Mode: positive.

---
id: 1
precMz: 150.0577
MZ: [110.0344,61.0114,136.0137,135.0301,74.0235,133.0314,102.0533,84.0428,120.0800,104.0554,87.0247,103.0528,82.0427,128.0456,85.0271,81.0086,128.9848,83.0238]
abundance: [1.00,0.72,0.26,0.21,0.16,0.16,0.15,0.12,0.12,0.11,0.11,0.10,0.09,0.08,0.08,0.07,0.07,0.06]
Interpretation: Losses from the precursor: NH3 to 133.0314, CH4S to 102.0533. The ion is C5H12NO2S+. This scan alone may not settle the call. Some main peaks are unassigned, so the spectrum may be mixed. RT = 19 s

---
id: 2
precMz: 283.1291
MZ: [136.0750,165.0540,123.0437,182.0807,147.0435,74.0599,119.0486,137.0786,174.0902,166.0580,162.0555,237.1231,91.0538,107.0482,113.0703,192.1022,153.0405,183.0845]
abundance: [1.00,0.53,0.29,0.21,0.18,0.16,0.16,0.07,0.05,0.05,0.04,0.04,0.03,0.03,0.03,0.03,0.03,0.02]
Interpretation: Tentatively Thr-Tyr, CC(O)C(N)C(=O)NC(Cc1ccc(O)cc1)C(=O)O or a related isomer (C13H18N2O5, [M+H]+). Class: Carboxylic acids and derivatives. Estimated probability 0.62. RT = 26 s.
Ranked candidates for C13H18N2O5 [M+H]+: Thr-Tyr, CC(O)C(N)C(=O)NC(Cc1ccc(O)cc1)C(=O)O: 62% | CC(OC(=O)C(N)Cc1ccc(O)cc1)C(N)C(=O)O: 4% | CC(N)C(O)C(=O)NC(Cc1ccc(O)cc1)C(=O)O (in silico): 3% | other: 31%

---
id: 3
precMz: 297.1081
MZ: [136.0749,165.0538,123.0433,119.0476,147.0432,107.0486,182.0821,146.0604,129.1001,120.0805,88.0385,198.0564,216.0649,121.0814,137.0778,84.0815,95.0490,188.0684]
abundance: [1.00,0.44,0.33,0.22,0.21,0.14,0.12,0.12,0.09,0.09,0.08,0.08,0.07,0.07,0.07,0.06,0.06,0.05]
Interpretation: Tentatively Aspartyltyrosine, NC(CC(=O)O)C(=O)NC(Cc1ccc(O)cc1)C(=O)O or a related isomer (C13H16N2O6, [M+H]+). Class: Carboxylic acids and derivatives. Estimated probability 0.70. RT = 29 s.
Ranked candidates for C13H16N2O6 [M+H]+: Aspartyltyrosine, NC(CC(=O)O)C(=O)NC(Cc1ccc(O)cc1)C(=O)O: 70% | NC(CC(=O)NC(Cc1ccc(O)cc1)C(=O)O)C(=O)O: 3% | other: 27%

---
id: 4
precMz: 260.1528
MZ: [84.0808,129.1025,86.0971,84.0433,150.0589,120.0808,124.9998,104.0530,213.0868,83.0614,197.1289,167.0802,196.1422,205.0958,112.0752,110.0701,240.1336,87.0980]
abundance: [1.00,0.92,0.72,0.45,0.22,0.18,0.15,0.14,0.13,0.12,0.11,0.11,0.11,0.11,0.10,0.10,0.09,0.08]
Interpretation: Small ions: 86.0971 C5H12N+, 84.0808 C5H10N+, 83.0614 C4H7N2+. RT = 33 s

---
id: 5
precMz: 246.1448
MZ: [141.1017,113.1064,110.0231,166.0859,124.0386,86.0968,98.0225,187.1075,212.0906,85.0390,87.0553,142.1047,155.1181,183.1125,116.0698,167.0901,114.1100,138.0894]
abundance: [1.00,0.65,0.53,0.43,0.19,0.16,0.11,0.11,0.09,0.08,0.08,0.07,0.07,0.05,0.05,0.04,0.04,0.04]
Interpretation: Tentatively Asn-Leu, CC(C)CC(NC(=O)C(N)CC(N)=O)C(=O)O or a related isomer (C10H19N3O4, [M+H]+). Class: Carboxylic acids and derivatives. Estimated probability 0.64. RT = 37 s.
Ranked candidates for C10H19N3O4 [M+H]+: Asn-Leu, CC(C)CC(NC(=O)C(N)CC(N)=O)C(=O)O: 64% | Asparaginyl-Isoleucine, CCC(C)C(NC(=O)C(N)CC(N)=O)C(=O)O: 4% | other: 32%

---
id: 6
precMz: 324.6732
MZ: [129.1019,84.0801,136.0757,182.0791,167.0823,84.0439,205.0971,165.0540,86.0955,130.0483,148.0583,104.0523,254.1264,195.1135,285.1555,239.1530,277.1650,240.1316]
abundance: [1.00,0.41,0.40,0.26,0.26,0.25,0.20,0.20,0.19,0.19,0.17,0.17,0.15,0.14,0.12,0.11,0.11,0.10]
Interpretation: Small ions: 86.0955 C5H12N+, 84.0801 C5H10N+, 84.0439 C4H6NO+. RT = 37 s

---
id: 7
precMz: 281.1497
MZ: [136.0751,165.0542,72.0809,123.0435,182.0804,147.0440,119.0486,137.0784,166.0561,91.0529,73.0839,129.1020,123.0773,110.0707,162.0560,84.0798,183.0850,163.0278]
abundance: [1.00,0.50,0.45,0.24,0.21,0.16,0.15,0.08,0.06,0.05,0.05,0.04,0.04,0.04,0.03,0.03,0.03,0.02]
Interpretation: Ion C14H21N2O4+, likely [M+H]+ of C14H20N2O4; structure open. Class: Carboxylic acids and derivatives. Estimated probability 0.99. RT = 38 s.
Ranked candidates for C14H20N2O4 [M+H]+: Val-Tyr, CC(C)C(N)C(=O)NC(Cc1ccc(O)cc1)C(=O)O: 30% | CCCC(N)C(=O)NC(Cc1ccc(O)cc1)C(=O)O: 4% | other: 66%

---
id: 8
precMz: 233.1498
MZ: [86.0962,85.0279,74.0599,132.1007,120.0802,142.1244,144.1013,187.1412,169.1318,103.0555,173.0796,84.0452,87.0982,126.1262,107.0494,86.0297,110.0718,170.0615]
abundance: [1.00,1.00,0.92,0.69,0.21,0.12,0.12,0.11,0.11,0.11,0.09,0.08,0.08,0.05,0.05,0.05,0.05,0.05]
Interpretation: Losses from the precursor: CH2O2 + H2O to 169.1318. Fragments: 169.1318 C9H17N2O+, 144.1013 C7H14NO2+, 132.1007 C6H14NO2+, 86.0962 C5H12N+, 85.0279 C4H5O2+, 74.0599 C3H8NO+. Tentatively Threonylleucine, CC(C)CC(NC(=O)C(N)C(C)O)C(=O)O or a related isomer (C10H20N2O4, [M+H]+). Class: Carboxylic acids and derivatives. Estimated probability 0.63. RT = 41 s.
Ranked candidates for C10H20N2O4 [M+H]+: Threonylleucine, CC(C)CC(NC(=O)C(N)C(C)O)C(=O)O: 50% | Thr-Ile, CCC(C)C(NC(=O)C(N)C(C)O)C(=O)O: 7% | other: 43%

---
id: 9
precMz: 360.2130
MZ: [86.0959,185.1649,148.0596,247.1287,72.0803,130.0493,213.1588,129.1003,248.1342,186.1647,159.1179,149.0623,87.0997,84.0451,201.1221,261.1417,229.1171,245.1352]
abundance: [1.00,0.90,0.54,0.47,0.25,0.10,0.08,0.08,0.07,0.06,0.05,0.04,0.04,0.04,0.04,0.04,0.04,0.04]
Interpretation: Tentatively Ile-Val-Glu, CCC(C)C(N)C(=O)NC(C(=O)NC(CCC(=O)O)C(=O)O)C(C)C or a related isomer (C16H29N3O6, [M+H]+). Class: Polypeptides. Estimated probability 0.51. RT = 43 s.
Ranked candidates for C16H29N3O6 [M+H]+: Leu-Val-Glu, CC(C)CC(N)C(=O)NC(C(=O)NC(CCC(=O)O)C(=O)O)C(C)C: 18% | Ile-Val-Glu, CCC(C)C(N)C(=O)NC(C(=O)NC(CCC(=O)O)C(=O)O)C(C)C: 9% | Val-Leu-Glu, CC(C)CC(NC(=O)C(N)C(C)C)C(=O)NC(CCC(=O)O)C(=O)O: 4% | other: 69%

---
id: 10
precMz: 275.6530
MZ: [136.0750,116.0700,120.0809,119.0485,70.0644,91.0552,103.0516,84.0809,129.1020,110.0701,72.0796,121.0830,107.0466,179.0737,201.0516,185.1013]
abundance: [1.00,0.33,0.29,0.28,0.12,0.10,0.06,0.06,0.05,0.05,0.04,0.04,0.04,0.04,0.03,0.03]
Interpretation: Small ions: 70.0644 C4H8N+. RT = 44 s

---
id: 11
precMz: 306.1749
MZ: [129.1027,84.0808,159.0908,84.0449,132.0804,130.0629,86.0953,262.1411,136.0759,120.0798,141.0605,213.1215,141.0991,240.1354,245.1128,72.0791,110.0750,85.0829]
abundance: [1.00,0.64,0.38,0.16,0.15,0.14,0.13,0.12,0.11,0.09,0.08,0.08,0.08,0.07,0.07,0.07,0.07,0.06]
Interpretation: Small ions: 132.0804 C9H10N+, 86.0953 C5H12N+, 84.0808 C5H10N+, 84.0449 C4H6NO+, 72.0791 C4H10N+. RT = 47 s

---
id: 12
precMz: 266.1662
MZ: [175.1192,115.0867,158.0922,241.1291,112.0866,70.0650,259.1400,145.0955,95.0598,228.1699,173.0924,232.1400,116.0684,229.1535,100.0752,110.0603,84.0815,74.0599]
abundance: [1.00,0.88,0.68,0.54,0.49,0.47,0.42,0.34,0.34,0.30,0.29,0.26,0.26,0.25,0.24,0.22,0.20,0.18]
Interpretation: Small ions: 115.0867 C5H11N2O+, 95.0598 C5H7N2+, 84.0815 C5H10N+, 70.0650 C4H8N+. RT = 51 s

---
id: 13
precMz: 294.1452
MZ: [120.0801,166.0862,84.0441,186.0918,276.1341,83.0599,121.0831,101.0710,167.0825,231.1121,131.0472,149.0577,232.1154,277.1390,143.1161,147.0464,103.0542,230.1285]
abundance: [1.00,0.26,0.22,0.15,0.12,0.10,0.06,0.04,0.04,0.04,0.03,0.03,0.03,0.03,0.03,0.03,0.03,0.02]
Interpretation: Losses from the precursor: H2O to 276.1341. Main product ions: 276.1341 C14H18N3O3+, 186.0918 C12H12NO+, 166.0862 C9H12NO2+, 101.0710 C4H9N2O+, 84.0441 C4H6NO+, 83.0599 C4H7N2+. Likely Gln-Phe, NC(=O)CCC(N)C(=O)NC(Cc1ccccc1)C(=O)O or a close isomer (C14H19N3O4, [M+H]+). Class: Carboxylic acids and derivatives. Estimated probability 0.74. RT = 57 s.
Ranked candidates for C14H19N3O4 [M+H]+: Gln-Phe, NC(=O)CCC(N)C(=O)NC(Cc1ccccc1)C(=O)O: 74% | other: 26%

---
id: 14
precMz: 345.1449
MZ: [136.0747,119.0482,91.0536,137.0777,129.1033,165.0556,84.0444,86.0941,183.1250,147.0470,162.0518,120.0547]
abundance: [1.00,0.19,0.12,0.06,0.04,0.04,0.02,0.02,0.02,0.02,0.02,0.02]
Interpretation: Peaks explained: 136.0747 C8H10NO+, 119.0482 C8H7O+. Tentatively Tyr-Tyr, NC(Cc1ccc(O)cc1)C(=O)NC(Cc1ccc(O)cc1)C(=O)O or a related isomer (C18H20N2O5, [M+H]+). Class: Carboxylic acids and derivatives. Estimated probability 0.68. RT = 61 s.
Ranked candidates for C18H20N2O5 [M+H]+: Tyr-Tyr, NC(Cc1ccc(O)cc1)C(=O)NC(Cc1ccc(O)cc1)C(=O)O: 68% | other: 32%

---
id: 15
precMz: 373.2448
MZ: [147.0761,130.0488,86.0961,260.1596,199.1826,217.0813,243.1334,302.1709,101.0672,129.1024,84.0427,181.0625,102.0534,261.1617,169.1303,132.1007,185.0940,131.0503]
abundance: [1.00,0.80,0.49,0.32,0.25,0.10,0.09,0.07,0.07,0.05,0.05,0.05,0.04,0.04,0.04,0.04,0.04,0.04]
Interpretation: Fragment formulas: 147.0761 C5H11N2O3+, 130.0488 C5H8NO3+, 86.0961 C5H12N+. Tentatively Ile-Ile-Gln, CCC(C)C(N)C(=O)NC(C(=O)NC(CCC(N)=O)C(=O)O)C(C)CC or a related isomer (C17H32N4O5, [M+H]+). Class: Polypeptides. Estimated probability 0.52. RT = 66 s.
Ranked candidates for C17H32N4O5 [M+H]+: Leu-Leu-Gln, CC(C)CC(N)C(=O)NC(CC(C)C)C(=O)NC(CCC(N)=O)C(=O)O: 12% | Ile-Ile-Gln, CCC(C)C(N)C(=O)NC(C(=O)NC(CCC(N)=O)C(=O)O)C(C)CC: 9% | Leu-Ile-Gln, CCC(C)C(NC(=O)C(N)CC(C)C)C(=O)NC(CCC(N)=O)C(=O)O: 8% | Ile-Leu-Gln, CCC(C)C(N)C(=O)NC(CC(C)C)C(=O)NC(CCC(N)=O)C(=O)O: 7% | other: 64%

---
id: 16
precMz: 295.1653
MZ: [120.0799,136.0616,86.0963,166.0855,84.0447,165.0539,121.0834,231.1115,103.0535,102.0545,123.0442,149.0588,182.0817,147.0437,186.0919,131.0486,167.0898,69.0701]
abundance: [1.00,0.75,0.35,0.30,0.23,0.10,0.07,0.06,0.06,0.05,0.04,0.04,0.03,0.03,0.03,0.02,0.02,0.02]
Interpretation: Assigned ions: 166.0855 C9H12NO2+, 165.0539 C9H9O3+, 86.0963 C5H12N+, 84.0447 C4H6NO+. Ion C15H23N2O4+, likely [M+H]+ of C15H22N2O4; structure open. Class: Carboxylic acids and derivatives. Estimated probability 0.81. RT = 67 s.
Ranked candidates for C15H22N2O4 [M+H]+: H-Leu-Tyr-OH, CC(C)CC(N)C(=O)NC(Cc1ccc(O)cc1)C(=O)O: 12% | Ile-Tyr, CCC(C)C(N)C(=O)NC(Cc1ccc(O)cc1)C(=O)O: 3% | other: 85%

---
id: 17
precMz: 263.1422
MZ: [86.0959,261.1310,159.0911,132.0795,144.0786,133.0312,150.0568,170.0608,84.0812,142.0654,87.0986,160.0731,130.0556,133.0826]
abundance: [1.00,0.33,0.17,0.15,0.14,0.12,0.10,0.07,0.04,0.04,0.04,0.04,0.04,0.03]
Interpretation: Fragment formulas: 159.0911 C10H11N2+, 132.0795 C9H10N+, 86.0959 C5H12N+. Tentatively Leu-met, CSCCC(NC(=O)C(N)CC(C)C)C(=O)O or a related isomer (C11H22N2O3S, [M+H]+). Class: Carboxylic acids and derivatives. Estimated probability 0.51. RT = 69 s

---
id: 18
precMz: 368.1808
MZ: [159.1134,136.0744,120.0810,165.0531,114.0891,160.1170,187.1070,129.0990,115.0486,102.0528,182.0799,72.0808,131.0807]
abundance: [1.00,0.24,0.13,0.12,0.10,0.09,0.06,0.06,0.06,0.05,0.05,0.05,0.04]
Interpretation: Main product ions: 187.1070 C8H15N2O3+, 182.0799 C9H12NO3+, 165.0531 C9H9O3+, 159.1134 C7H15N2O2+, 136.0744 C8H10NO+, 115.0486 C4H7N2O2+. Tentatively Ser-Val-Tyr, CC(C)C(NC(=O)C(N)CO)C(=O)NC(Cc1ccc(O)cc1)C(=O)O or a related isomer (C17H25N3O6, [M+H]+). Estimated probability 0.52. RT = 73 s.
Ranked candidates for C17H25N3O6 [M+H]+: Ser-Val-Tyr, CC(C)C(NC(=O)C(N)CO)C(=O)NC(Cc1ccc(O)cc1)C(=O)O: 32% | Val-Ser-Tyr, CC(C)C(N)C(=O)NC(CO)C(=O)NC(Cc1ccc(O)cc1)C(=O)O: 9% | other: 59%

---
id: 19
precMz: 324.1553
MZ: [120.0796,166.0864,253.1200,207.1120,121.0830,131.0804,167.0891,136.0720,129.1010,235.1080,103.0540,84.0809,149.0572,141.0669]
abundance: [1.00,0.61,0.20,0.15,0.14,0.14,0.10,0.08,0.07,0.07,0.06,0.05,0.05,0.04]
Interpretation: Likely Ala-Ser-Phe, CC(N)C(=O)NC(CO)C(=O)NC(Cc1ccccc1)C(=O)O or a close isomer (C15H21N3O5, [M+H]+). Class: Polypeptides. Estimated probability 0.76. RT = 82 s.
Ranked candidates for C15H21N3O5 [M+H]+: Ala-Ser-Phe, CC(N)C(=O)NC(CO)C(=O)NC(Cc1ccccc1)C(=O)O: 76% | other: 24%

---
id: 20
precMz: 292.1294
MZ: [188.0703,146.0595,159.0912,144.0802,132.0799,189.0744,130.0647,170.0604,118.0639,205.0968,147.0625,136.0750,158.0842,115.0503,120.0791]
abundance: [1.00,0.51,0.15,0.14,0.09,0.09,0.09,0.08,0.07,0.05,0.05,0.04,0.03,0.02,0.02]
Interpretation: Tentatively NC(CO)C(=O)NC(Cc1c[nH]c2ccccc12)C(=O)O or a related isomer (C14H17N3O4, [M+H]+). Class: Carboxylic acids and derivatives. Estimated probability 0.68. RT = 94 s.
Ranked candidates for C14H17N3O4 [M+H]+: NC(CO)C(=O)NC(Cc1c[nH]c2ccccc12)C(=O)O: 68% | other: 32%

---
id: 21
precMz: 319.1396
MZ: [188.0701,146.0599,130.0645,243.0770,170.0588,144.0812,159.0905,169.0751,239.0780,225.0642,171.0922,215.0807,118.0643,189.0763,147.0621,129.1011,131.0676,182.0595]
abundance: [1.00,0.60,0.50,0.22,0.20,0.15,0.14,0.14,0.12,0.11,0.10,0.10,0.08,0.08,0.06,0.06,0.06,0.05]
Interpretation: Likely Asn-Trp, NC(=O)CC(N)C(=O)NC(Cc1c[nH]c2ccccc12)C(=O)O or a close isomer (C15H18N4O4, [M+H]+). Class: Carboxylic acids and derivatives. Estimated probability 0.74. RT = 98 s.
Ranked candidates for C15H18N4O4 [M+H]+: Asn-Trp, NC(=O)CC(N)C(=O)NC(Cc1c[nH]c2ccccc12)C(=O)O: 74% | other: 26%

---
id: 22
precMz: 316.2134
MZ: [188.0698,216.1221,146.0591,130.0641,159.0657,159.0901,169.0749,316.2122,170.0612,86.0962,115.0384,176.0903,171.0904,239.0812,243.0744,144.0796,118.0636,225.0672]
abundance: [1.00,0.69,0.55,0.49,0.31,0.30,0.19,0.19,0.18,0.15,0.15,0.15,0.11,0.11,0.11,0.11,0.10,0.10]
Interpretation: Tentative composition C16H30NO5+. This scan alone may not settle the call. Estimated probability 0.89. RT = 99 s

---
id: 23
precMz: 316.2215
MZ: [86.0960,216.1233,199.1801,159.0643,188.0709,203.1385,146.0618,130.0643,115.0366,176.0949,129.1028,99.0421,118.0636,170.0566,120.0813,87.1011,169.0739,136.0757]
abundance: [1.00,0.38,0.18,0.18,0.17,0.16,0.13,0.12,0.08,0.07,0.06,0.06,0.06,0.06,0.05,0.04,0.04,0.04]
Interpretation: Ion C15H30N3O4+, likely [M+H]+ of C15H29N3O4; structure open. This scan alone may not settle the call. Estimated probability 0.91. RT = 102 s.
Ranked candidates for C15H29N3O4 [M+H]+: Ile-Ile-Ala, CCC(C)C(N)C(=O)NC(C(=O)NC(C)C(=O)O)C(C)CC: 8% | Leu-Leu-Ala, CC(C)CC(N)C(=O)NC(CC(C)C)C(=O)NC(C)C(=O)O: 6% | Ile-Leu-Ala, CCC(C)C(N)C(=O)NC(CC(C)C)C(=O)NC(C)C(=O)O: 5% | Leu-Ile-Ala, CCC(C)C(NC(=O)C(N)CC(C)C)C(=O)NC(C)C(=O)O: 4% | other: 77%

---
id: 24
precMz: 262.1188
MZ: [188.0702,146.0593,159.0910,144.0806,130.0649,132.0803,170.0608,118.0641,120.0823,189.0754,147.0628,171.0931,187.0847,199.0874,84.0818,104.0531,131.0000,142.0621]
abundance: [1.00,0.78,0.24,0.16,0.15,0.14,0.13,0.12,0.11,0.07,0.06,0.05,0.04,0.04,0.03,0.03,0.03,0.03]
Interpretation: Main product ions: 188.0702 C11H10NO2+, 159.0910 C10H11N2+, 146.0593 C9H8NO+. Likely Glycyl-tryptophan, NCC(=O)NC(Cc1c[nH]c2ccccc12)C(=O)O or a close isomer (C13H15N3O3, [M+H]+). Class: Carboxylic acids and derivatives. Estimated probability 0.71. RT = 102 s.
Ranked candidates for C13H15N3O3 [M+H]+: Glycyl-tryptophan, NCC(=O)NC(Cc1c[nH]c2ccccc12)C(=O)O: 71% | other: 29%

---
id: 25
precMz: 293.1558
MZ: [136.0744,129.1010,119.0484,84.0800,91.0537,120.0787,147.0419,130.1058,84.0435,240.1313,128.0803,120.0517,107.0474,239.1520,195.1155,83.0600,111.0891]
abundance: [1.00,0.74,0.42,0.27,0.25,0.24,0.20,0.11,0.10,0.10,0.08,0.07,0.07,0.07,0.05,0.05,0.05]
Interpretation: Small ions: 91.0537 C7H7+, 84.0800 C5H10N+, 83.0600 C4H7N2+. RT = 104 s

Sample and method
Species: Mus musculus
Instrument: impact
Method: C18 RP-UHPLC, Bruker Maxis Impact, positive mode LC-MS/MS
Tags: GNPS, Metabolomics, mus musculus
MassIVE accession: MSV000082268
